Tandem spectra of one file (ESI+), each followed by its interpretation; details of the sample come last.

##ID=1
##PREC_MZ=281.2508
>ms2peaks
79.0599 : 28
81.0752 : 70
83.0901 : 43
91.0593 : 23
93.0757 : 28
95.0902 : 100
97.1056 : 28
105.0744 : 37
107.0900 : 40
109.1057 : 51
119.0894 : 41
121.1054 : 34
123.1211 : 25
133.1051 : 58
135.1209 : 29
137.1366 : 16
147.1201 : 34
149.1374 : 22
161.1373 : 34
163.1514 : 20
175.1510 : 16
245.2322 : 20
Composition C18H33O2+; not identified further. Much of the strong signal is not assigned to this ion. RT 6.8 min.

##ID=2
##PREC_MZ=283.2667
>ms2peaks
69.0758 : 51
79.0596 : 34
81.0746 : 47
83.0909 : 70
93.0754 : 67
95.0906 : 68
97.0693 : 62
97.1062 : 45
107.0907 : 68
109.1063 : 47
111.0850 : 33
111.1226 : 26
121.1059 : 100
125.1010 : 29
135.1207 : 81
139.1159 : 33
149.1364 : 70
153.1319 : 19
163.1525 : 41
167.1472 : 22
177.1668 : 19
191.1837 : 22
Formula: undetermined. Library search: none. RT 7.3 min.

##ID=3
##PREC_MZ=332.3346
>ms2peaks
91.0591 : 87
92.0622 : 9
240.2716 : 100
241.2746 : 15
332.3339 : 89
Composition C23H42N+; not identified further. A better scan would help confirm this. RT 7.1 min.

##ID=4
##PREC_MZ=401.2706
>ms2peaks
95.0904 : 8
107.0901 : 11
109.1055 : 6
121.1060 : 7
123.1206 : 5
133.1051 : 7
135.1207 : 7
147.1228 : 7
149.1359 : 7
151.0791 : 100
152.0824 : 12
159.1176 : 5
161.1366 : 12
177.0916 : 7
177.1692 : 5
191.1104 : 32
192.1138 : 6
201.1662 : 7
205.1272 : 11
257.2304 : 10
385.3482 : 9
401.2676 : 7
Best ion formula, uncertain: C25H37O4+. Much of the strong signal is not assigned to this ion. RT 7.2 min.

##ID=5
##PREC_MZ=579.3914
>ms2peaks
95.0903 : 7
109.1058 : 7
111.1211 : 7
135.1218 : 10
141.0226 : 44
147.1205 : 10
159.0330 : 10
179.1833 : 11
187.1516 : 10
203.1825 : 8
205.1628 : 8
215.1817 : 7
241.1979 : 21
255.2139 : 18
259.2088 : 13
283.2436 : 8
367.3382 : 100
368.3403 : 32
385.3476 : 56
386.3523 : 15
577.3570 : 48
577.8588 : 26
Best ion formula, uncertain: C33H55O8+. The call may need more than this one scan. RT 6.9 min.

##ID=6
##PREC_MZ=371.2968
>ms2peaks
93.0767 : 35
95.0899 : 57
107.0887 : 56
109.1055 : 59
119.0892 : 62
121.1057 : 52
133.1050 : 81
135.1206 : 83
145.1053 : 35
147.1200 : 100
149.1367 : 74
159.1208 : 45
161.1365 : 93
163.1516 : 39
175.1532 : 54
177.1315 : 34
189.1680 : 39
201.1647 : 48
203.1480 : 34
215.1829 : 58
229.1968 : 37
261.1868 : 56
Best ion formula, uncertain: C25H39O2+. A better scan would help confirm this. Much of the strong signal is not assigned to this ion. RT 7.1 min.

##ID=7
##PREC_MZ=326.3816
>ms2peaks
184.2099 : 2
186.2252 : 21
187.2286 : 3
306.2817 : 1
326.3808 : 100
Composition C22H48N+; not identified further. A better scan would help confirm this. RT 7.3 min.

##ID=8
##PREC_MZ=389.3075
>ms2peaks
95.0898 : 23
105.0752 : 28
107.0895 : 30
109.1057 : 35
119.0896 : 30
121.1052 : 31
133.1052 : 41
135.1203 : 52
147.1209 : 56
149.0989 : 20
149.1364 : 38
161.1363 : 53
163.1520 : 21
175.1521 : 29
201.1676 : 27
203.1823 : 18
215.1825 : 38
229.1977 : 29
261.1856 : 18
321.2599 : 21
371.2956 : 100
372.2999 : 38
Composition C25H41O3+; not identified further. A better scan would help confirm this. Much of the strong signal is not assigned to this ion. RT 7.1 min.

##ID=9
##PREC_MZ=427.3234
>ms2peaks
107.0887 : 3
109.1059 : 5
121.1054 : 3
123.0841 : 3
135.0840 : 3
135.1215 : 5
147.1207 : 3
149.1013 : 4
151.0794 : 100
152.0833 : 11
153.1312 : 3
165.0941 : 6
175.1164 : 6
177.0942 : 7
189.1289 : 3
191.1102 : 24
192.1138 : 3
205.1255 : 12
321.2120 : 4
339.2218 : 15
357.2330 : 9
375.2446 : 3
Best ion formula, uncertain: C28H43O3+. Much of the strong signal is not assigned to this ion. RT 7.3 min.

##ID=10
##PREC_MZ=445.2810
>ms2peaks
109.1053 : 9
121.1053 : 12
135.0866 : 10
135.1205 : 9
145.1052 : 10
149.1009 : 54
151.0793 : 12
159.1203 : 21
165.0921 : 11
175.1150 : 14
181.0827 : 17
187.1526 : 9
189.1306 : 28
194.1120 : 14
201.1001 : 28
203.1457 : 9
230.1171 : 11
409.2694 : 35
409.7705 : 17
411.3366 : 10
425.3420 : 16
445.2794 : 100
Formula: undetermined. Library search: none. RT 6.9 min.

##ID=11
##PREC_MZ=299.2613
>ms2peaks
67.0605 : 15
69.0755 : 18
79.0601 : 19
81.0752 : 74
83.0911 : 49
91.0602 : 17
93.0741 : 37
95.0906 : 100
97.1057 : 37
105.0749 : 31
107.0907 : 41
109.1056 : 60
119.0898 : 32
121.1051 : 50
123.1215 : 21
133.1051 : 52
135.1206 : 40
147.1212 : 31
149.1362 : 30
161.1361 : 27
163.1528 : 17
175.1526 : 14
Composition C18H35O3+; not identified further. A better scan would help confirm this. Much of the strong signal is not assigned to this ion. RT 6.8 min.

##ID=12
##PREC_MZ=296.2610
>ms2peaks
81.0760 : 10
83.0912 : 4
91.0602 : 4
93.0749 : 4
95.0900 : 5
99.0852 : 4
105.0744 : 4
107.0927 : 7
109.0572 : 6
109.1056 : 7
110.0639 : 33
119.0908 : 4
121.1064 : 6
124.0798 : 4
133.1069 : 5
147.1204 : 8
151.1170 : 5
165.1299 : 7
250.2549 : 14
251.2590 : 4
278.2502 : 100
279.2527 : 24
Best ion formula, uncertain: C18H34NO2+. RT 7.1 min.
Peak formulas, by exact mass: 165.1299 = C11H17O+; 250.2549 = C17H32N+; 278.2502 = C18H32NO+

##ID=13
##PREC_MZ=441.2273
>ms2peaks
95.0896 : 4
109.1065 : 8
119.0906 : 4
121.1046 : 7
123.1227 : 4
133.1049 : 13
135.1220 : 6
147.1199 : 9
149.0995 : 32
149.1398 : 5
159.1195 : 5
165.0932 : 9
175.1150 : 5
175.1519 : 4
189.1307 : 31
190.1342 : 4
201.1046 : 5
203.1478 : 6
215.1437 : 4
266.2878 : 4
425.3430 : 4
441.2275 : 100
Composition C24H34NaO6+; not identified further. A better scan would help confirm this. RT 7.0 min.

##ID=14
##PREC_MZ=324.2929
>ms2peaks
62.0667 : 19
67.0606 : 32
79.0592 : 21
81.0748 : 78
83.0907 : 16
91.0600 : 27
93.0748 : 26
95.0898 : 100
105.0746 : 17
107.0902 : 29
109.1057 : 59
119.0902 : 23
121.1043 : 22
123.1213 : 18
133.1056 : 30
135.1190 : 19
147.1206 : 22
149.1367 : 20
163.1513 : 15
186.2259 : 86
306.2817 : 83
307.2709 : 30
Best ion formula, uncertain: C20H38NO2+. A better scan would help confirm this. Much of the strong signal is not assigned to this ion. RT 7.3 min.

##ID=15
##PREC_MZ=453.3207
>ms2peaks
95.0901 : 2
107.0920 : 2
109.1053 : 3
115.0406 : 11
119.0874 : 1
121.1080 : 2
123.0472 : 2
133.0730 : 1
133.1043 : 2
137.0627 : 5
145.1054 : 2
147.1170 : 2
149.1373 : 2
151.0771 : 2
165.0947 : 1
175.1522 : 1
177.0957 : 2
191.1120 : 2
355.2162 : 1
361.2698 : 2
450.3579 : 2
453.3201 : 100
Formula: undetermined. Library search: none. RT 6.9 min.

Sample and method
Sample origin: Mus musculus
Acquired on: impact
This injection: material: feces; time: day 14 post-infection; infection phase: post; health: healthy; latitude and longitude as deposited: 32.84 N, 117.26 W; extract: 50% methanol; method: LC-MS C18 positive ESI, maXis Impact; treatment: uninfected control
Repository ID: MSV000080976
